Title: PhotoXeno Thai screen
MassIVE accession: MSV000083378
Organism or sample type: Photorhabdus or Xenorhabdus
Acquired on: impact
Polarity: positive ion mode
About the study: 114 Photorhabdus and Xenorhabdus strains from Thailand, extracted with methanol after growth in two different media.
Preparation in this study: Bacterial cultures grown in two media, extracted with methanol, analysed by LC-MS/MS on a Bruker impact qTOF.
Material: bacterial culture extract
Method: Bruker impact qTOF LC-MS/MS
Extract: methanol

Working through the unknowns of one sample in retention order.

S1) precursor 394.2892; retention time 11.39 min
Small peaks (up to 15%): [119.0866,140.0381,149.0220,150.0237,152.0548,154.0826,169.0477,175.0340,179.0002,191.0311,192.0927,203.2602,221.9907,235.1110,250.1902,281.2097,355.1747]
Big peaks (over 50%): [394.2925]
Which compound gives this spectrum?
Ion formula probably C21H41NNaO4+. This scan alone may not settle the call.

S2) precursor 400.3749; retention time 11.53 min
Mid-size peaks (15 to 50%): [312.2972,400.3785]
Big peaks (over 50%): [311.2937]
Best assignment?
Tentatively 2-hydroxyethyl-dimethyl-(2-octadecanoyloxyethyl)azanium, CCCCCCCCCCCCCCCCCC(=O)OCC[N+](C)(C)CCO or a related isomer (C24H50NO3, [M]+).
Chance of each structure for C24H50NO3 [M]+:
2-hydroxyethyl-dimethyl-(2-octadecanoyloxyethyl)azanium, CCCCCCCCCCCCCCCCCC(=O)OCC[N+](C)(C)CCO (0.59)
not listed (0.41)
Peak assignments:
311.2937 = C20H39O2+ (C4H11NO lost)
400.3785 = C24H50NO3+ precursor

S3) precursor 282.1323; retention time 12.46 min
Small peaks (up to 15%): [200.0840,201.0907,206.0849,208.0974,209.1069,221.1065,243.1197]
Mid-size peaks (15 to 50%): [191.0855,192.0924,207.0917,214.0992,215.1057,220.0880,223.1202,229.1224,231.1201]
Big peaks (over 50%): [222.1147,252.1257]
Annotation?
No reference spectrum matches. No formula scored well.

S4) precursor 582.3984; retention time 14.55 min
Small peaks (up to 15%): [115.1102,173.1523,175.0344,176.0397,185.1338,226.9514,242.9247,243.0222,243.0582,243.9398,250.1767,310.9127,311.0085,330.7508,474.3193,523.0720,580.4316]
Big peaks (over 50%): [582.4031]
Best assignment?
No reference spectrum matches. Ranked ion formulas (unconfirmed): C29H62NO6P2+ 0.08.
